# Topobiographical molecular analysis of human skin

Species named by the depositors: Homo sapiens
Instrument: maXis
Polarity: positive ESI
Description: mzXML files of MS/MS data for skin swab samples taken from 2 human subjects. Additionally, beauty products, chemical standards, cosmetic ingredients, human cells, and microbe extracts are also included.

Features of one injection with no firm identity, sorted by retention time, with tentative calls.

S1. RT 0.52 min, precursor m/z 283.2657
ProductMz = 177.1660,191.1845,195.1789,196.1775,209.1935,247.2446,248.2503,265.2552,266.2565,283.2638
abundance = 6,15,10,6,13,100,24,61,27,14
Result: Likely formula C18H34O2 ([M+H]+, ion C18H35O2+).

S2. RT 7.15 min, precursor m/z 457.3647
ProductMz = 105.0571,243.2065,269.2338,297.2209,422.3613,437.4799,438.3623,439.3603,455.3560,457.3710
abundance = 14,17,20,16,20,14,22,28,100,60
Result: Tentative composition C30H49O3+. Some main peaks are unassigned, so the spectrum may be mixed.

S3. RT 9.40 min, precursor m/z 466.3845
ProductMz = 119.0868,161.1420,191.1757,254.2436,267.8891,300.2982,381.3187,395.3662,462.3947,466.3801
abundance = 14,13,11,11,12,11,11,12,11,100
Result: Tentative composition C26H53NNaO4+. Another ion of the same compound would help confirm this.

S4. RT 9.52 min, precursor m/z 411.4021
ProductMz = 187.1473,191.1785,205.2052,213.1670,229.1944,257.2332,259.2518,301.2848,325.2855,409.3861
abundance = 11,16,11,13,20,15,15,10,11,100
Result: Tentative composition C30H51+.
